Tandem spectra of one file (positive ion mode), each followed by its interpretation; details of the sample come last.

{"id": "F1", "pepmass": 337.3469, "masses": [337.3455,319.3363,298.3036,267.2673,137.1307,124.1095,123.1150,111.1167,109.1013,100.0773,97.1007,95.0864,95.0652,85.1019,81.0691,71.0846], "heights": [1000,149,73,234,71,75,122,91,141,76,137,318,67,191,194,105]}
Tentative composition C23H45O+. RT = 10.1 min.
Peak formulas, by exact mass: 71.0846: C5H11+; 81.0691: C6H9+; 85.1019: C6H13+; 95.0864: C7H11+; 97.1007: C7H13+; 109.1013: C8H13+; 111.1167: C8H15+; 267.2673: C18H35O+ loss of C5H10; 319.3363: C23H43+ loss of H2O; 337.3455: precursor

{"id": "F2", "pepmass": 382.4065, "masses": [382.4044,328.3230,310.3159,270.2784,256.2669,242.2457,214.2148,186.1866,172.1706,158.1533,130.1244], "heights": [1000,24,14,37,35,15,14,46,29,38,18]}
Tentative composition C25H52NO+. A better scan would help confirm this. RT = 10.6 min

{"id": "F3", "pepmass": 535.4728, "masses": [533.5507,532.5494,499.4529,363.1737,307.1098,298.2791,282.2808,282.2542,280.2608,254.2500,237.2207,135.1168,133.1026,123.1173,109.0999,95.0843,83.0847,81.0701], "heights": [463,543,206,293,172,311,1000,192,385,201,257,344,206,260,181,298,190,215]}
Tentative composition C34H63O4+. Much of the strong signal is not assigned to this ion. RT = 11.3 min

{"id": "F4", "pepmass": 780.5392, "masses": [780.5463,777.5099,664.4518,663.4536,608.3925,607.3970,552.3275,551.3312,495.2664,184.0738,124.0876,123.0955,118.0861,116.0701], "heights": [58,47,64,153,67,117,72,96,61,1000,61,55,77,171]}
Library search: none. Formula: undetermined. Small ions: 118.0861 C5H12NO2+, 116.0701 C5H10NO2+. RT = 11.9 min

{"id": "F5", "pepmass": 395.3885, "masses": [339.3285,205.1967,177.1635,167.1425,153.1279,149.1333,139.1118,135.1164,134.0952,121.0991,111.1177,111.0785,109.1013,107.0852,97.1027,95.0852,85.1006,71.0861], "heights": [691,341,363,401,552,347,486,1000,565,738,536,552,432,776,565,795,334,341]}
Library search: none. Ranked ion formulas (unconfirmed): C26H51O2+, score 0.54. If right, neutral C26H50O2, [M+H]+. Assuming C26H51O2+: assigned ions: 177.1635 C13H21+, 167.1425 C11H19O+, 153.1279 C10H17O+, 149.1333 C11H17+, 139.1118 C9H15O+, 135.1164 C10H15+, 111.1177 C8H15+, 109.1013 C8H13+, 107.0852 C8H11+, 95.0852 C7H11+, 85.1006 C6H13+, 71.0861 C5H11+. RT = 10.5 min

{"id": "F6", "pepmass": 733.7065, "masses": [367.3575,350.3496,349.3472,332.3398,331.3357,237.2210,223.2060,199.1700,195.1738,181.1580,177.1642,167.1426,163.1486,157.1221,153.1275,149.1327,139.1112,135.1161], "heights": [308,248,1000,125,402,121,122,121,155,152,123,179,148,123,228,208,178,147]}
Tentative composition C48H93O4+. RT = 10.7 min.
Peak formulas, by exact mass: 135.1161: C10H15+; 139.1112: C9H15O+; 149.1327: C11H17+; 153.1275: C10H17O+; 157.1221: C9H17O2+; 163.1486: C12H19+; 167.1426: C11H19O+; 177.1642: C13H21+; 181.1580: C12H21O+; 195.1738: C13H23O+; 199.1700: C12H23O2+; 223.2060: C15H27O+; 237.2210: C16H29O+; 331.3357: C24H43+; 349.3472: C24H45O+; 367.3575: C24H47O2+

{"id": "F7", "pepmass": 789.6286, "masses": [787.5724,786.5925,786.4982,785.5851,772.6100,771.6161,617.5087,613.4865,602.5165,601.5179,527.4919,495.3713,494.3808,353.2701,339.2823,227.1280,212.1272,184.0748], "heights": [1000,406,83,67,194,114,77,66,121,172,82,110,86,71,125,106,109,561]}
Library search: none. Formula: undetermined. Precursor loses H2O to 771.6161. RT = 11.3 min

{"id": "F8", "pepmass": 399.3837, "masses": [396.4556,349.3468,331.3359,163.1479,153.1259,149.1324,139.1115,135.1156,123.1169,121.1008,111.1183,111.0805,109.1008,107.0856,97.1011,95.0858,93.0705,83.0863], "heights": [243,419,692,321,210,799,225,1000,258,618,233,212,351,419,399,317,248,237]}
Tentative composition C25H51O3+. RT = 10.7 min.
Candidates for C25H50O3 [M+H]+, with the chance of each: methyl 14-hydroxytetracosanoate, CCCCCCCCCCC(O)CCCCCCCCCCCCC(=O)OC: 0.05; methyl 11-hydroxytetracosanoate, CCCCCCCCCCCCCC(O)CCCCCCCCCC(=O)OC: 0.05; methyl 18-hydroxytetracosanoate, CCCCCCC(O)CCCCCCCCCCCCCCCCC(=O)OC: 0.04; methyl 10-hydroxytetracosanoate, CCCCCCCCCCCCCCC(O)CCCCCCCCC(=O)OC: 0.04; methyl 13-hydroxytetracosanoate, CCCCCCCCCCCC(O)CCCCCCCCCCCC(=O)OC: 0.04; something else: 0.78
Peak formulas, by exact mass: 83.0863: C6H11+; 93.0705: C7H9+; 95.0858: C7H11+; 97.1011: C7H13+; 107.0856: C8H11+; 109.1008: C8H13+; 111.0805: C7H11O+; 121.1008: C9H13+; 123.1169: C9H15+; 139.1115: C9H15O+; 149.1324: C11H17+; 163.1479: C12H19+; 331.3359: C24H43+ loss of CH8O3; 349.3468: C24H45O+ loss of CH6O2

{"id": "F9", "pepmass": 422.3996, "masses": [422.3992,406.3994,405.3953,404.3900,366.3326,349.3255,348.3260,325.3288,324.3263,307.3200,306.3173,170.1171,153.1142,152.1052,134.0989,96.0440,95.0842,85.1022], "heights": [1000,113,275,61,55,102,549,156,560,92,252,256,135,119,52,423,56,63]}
Tentative composition C27H52NO2+. RT = 10.5 min.
Peak formulas, by exact mass: 96.0440: C5H6NO+; 170.1171: C9H16NO2+; 324.3263: C21H42NO+ loss of C6H10O; 348.3260: C23H42NO+ loss of C4H10O; 404.3900: C27H50NO+ loss of H2O; 422.3992: precursor

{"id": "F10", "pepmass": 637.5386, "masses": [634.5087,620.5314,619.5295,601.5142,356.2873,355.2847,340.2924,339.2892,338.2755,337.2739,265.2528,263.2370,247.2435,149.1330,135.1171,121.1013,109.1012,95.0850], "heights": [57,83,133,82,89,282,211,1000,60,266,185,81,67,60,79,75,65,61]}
Tentative composition C39H73O6+. RT = 11.0 min.
Peak formulas, by exact mass: 95.0850: C7H11+; 109.1012: C8H13+; 121.1013: C9H13+; 135.1171: C10H15+; 149.1330: C11H17+; 263.2370: C18H31O+; 265.2528: C18H33O+; 337.2739: C21H37O3+; 339.2892: C21H39O3+; 355.2847: C21H39O4+; 619.5295: C39H71O5+ loss of H2O

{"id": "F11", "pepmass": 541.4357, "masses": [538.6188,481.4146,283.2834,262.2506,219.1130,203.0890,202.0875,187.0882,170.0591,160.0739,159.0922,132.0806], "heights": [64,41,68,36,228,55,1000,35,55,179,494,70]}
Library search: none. Formula: undetermined. Small ions: 159.0922 C10H11N2+, 132.0806 C9H10N+. Often a marker: 159.0922 (tryptophan immonium); isomers are possible. RT = 10.6 min

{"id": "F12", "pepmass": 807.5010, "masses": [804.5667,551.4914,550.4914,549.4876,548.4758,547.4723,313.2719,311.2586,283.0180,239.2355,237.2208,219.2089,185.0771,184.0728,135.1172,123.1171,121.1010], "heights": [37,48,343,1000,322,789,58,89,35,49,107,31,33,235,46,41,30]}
Likely the lipid PI 32:2 (C41H75O13P, [M+H]+). RT = 10.5 min.
Peak formulas, by exact mass: 123.1171: C9H15+; 135.1172: C10H15+; 184.0728: C9H12O4+•; 237.2208: C16H29O+; 311.2586: C19H35O3+; 547.4723: C35H63O4+; 549.4876: C35H65O4+

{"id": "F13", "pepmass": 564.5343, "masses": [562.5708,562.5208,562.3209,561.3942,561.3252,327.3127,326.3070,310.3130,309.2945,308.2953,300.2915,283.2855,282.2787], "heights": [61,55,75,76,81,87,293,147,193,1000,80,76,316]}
C36H70NO3+; most likely C36H69NO3 as [M+H]+. No structure assigned. Likely class: Fatty Acyls. A better scan would help confirm this. RT = 12.5 min.
Candidates for C36H69NO3 [M+H]+, with the chance of each: CCCCCCCCC=CCCCCCCCC(=O)OCCNC(=O)CCCCCCCCCCCCCCC (in silico): 0.09; CCCCCCCCC=CCCCCCCCC(=O)NCCOC(=O)CCCCCCCCCCCCCCC (in silico): 0.08; N-hexadecanoyl-N-(2-hydroxyethyl)octadec-9-enamide, CCCCCCCCC=CCCCCCCCC(=O)N(CCO)C(=O)CCCCCCCCCCCCCCC: 0.05; something else: 0.78
Peak formulas, by exact mass: 282.2787: C18H36NO+; 308.2953: C20H38NO+

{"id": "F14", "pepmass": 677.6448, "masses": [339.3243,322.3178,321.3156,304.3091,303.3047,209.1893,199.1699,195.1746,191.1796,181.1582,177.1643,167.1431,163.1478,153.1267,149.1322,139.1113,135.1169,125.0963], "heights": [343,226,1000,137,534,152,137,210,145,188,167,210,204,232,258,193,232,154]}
Tentative composition C44H85O4+. Likely class: Fatty Acyls. RT = 10.2 min.
Peak formulas, by exact mass: 125.0963: C8H13O+; 135.1169: C10H15+; 139.1113: C9H15O+; 149.1322: C11H17+; 153.1267: C10H17O+; 163.1478: C12H19+; 167.1431: C11H19O+; 177.1643: C13H21+; 181.1582: C12H21O+; 191.1796: C14H23+; 195.1746: C13H23O+; 199.1699: C12H23O2+; 209.1893: C14H25O+; 303.3047: C22H39+; 321.3156: C22H41O+; 339.3243: C22H43O2+

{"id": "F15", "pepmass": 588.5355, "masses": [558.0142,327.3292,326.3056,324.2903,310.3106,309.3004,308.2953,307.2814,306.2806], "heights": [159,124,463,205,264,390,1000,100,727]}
C38H70NO3+; most likely C38H69NO3 as [M+H]+. No structure assigned. RT = 11.9 min.
Candidates for C38H69NO3 [M+H]+, with the chance of each: CCCCCC=CCC=CCCCCCCCC(=O)OCCNC(=O)CCCCCCCC=CCCCCCCCC (in silico): 0.19; something else: 0.81
Peak formulas, by exact mass: 308.2953: C20H38NO+; 310.3106: C20H40NO+; 324.2903: C20H38NO2+; 326.3056: C20H40NO2+

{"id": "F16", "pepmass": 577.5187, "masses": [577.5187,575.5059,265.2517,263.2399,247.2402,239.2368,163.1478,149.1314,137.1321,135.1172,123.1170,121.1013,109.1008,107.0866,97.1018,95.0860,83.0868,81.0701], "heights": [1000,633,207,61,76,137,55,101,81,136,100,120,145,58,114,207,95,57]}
Ion formula C37H69O4+; adduct and structure open. Likely class: Glycerolipids. RT = 13.2 min.
Peak formulas, by exact mass: 81.0701: C6H9+; 95.0860: C7H11+; 97.1018: C7H13+; 109.1008: C8H13+; 121.1013: C9H13+; 123.1170: C9H15+; 135.1172: C10H15+; 137.1321: C10H17+; 163.1478: C12H19+; 239.2368: C16H31O+; 265.2517: C18H33O+; 577.5187: precursor

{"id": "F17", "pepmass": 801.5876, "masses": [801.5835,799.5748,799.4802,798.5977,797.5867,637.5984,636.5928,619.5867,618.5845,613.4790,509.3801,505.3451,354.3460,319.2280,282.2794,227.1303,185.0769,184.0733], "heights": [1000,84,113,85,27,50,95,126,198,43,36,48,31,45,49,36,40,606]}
A weak lead: PC 36:3;O, C44H82NO9P, [M+H]+. What was isolated is the M+1 isotope of that ion. RT = 11.3 min

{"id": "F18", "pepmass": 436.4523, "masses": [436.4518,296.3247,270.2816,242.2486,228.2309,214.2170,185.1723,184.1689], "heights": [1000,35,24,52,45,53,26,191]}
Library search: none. Ranked ion formulas (unconfirmed): C29H58NO+, score 0.78. If right, neutral C29H57NO, [M+H]+. Assuming C29H58NO+: peaks explained: 242.2486 C15H32NO+, 214.2170 C13H28NO+, 184.1689 C11H22NO+. RT = 11.7 min

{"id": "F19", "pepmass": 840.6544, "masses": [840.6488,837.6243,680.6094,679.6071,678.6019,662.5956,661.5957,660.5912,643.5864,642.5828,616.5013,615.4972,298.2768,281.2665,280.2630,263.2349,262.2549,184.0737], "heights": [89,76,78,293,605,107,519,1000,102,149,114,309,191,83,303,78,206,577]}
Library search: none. Formula: undetermined. Precursor loses C6H10O5 to 678.6019, C6H12O6 to 660.5912. RT = 10.9 min

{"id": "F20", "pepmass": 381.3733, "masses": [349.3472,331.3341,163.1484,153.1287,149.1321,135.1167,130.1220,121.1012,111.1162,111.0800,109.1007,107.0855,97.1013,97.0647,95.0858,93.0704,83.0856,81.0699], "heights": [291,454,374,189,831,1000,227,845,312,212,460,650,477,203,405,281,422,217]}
Likely the lipid FA 24:1 methyl ester (C25H48O2, [M+H]+). A better scan would help confirm this. RT = 10.7 min.
Peak formulas, by exact mass: 81.0699: C6H9+; 83.0856: C6H11+; 93.0704: C7H9+; 95.0858: C7H11+; 97.0647: C6H9O+; 97.1013: C7H13+; 107.0855: C8H11+; 109.1007: C8H13+; 111.0800: C7H11O+; 111.1162: C8H15+; 121.1012: C9H13+; 135.1167: C10H15+; 149.1321: C11H17+; 163.1484: C12H19+; 349.3472: C24H45O+ loss of CH4O

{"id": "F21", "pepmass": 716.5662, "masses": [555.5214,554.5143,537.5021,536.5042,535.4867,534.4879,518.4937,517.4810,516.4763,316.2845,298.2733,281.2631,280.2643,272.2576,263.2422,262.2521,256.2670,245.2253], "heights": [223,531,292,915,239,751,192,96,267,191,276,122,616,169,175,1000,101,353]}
C40H78NO9+; most likely C40H77NO9 as [M+H]+. No structure assigned. RT = 9.9 min.
Peak formulas, by exact mass: 245.2253: C18H29+; 262.2521: C18H32N+; 272.2576: C16H34NO2+; 280.2643: C18H34NO+; 298.2733: C18H36NO2+; 316.2845: C18H38NO3+; 518.4937: C34H64NO2+; 534.4879: C34H64NO3+; 535.4867: C38H63O+; 536.5042: C34H66NO3+; 537.5021: C38H65O+; 554.5143: C34H68NO4+

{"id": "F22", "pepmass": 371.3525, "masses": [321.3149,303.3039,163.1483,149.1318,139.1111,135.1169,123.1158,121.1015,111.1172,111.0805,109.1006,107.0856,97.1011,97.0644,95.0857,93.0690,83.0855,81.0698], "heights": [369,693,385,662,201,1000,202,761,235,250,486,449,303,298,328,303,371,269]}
[M+H]+ of C23H46O3; a weak lead is methyl 13-hydroxydocosanoate, CCCCCCCCCC(O)CCCCCCCCCCCC(=O)OC or something close to it. Likely class: Fatty Acyls. RT = 10.1 min.
Candidates for C23H46O3 [M+H]+, with the chance of each: Methyl 22-hydroxydocosanoate, COC(=O)CCCCCCCCCCCCCCCCCCCCCO: 0.10; methyl 12-hydroxydocosanoate, CCCCCCCCCCC(O)CCCCCCCCCCC(=O)OC: 0.06; methyl 17-hydroxydocosanoate, CCCCCC(O)CCCCCCCCCCCCCCCC(=O)OC: 0.05; methyl 11-hydroxydocosanoate, CCCCCCCCCCCC(O)CCCCCCCCCC(=O)OC: 0.04; methyl 13-hydroxydocosanoate, CCCCCCCCCC(O)CCCCCCCCCCCC(=O)OC: 0.03; something else: 0.72
Peak formulas, by exact mass: 81.0698: C6H9+; 83.0855: C6H11+; 93.0690: C7H9+; 95.0857: C7H11+; 97.0644: C6H9O+; 97.1011: C7H13+; 107.0856: C8H11+; 109.1006: C8H13+; 111.0805: C7H11O+; 111.1172: C8H15+; 121.1015: C9H13+; 123.1158: C9H15+; 135.1169: C10H15+; 139.1111: C9H15O+; 149.1318: C11H17+; 163.1483: C12H19+; 303.3039: C22H39+ loss of CH8O3; 321.3149: C22H41O+ loss of CH6O2

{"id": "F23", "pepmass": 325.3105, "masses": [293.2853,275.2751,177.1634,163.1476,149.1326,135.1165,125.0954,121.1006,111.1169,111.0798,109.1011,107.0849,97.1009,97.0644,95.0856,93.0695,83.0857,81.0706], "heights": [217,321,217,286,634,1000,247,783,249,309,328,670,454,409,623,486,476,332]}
C21H41O2+; most likely C21H40O2 as [M+H]+. No structure assigned. RT = 9.6 min.
Peak formulas, by exact mass: 81.0706: C6H9+; 83.0857: C6H11+; 93.0695: C7H9+; 95.0856: C7H11+; 97.0644: C6H9O+; 97.1009: C7H13+; 107.0849: C8H11+; 109.1011: C8H13+; 111.0798: C7H11O+; 111.1169: C8H15+; 121.1006: C9H13+; 125.0954: C8H13O+; 135.1165: C10H15+; 149.1326: C11H17+; 163.1476: C12H19+; 177.1634: C13H21+

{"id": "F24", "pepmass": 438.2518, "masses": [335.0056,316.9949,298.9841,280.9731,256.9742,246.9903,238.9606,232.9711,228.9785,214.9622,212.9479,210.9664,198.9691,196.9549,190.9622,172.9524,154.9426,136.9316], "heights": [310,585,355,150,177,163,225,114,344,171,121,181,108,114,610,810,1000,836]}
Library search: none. Formula: undetermined. RT = 13.2 min

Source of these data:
Source given for the study: food metagenome
MS platform: maXis
Preparation in this study: Ethanol extraction of food and beverage samples; C18 reversed-phase UHPLC; Bruker maXis Impact Q-TOF; positive polarity LC-MS/MS with ramped collision energies.
This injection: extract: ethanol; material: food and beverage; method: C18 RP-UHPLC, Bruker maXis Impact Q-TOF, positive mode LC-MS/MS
Project: Global Foodomics dataset 3500
Tags: food
